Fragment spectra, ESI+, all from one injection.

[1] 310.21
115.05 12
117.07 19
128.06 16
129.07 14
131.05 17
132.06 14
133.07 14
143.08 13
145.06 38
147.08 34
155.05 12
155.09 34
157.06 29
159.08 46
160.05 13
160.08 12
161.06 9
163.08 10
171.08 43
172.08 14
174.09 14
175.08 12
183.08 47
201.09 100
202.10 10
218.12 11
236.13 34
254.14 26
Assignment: The ion is C17H28NO4+. (p = 1.00). It comes off at 2.9 min.

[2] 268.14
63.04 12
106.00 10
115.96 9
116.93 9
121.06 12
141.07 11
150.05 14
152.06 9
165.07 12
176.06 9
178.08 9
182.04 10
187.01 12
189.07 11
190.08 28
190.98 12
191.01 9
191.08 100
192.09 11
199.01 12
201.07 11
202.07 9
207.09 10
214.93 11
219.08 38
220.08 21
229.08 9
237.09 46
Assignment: [M+H]+ of C17H17NO2; a weak lead is apomorphine, CN1CCc2cccc3c2C1Cc1ccc(O)c(O)c1-3 or something close to it. (p = 0.56). It comes off at 3.0 min.
Candidates for C17H17NO2 [M+H]+, with the chance of each: 26% apomorphine, CN1CCc2cccc3c2C1Cc1ccc(O)c(O)c1-3; 74% none of these

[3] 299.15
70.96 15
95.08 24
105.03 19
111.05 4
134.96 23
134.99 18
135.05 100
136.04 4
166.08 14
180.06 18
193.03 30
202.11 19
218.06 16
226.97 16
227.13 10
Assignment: [M+H]+ of C16H18N4O2; a weak lead is piribedil, c1cnc(N2CCN(Cc3ccc4c(c3)OCO4)CC2)nc1 or something close to it. It comes off at 3.0 min.

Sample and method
Mass spectrometer: maXis
Extract: methanol
Run type: standard
Dose: 10 µM
Title: NIH Pharmacologically Active Library
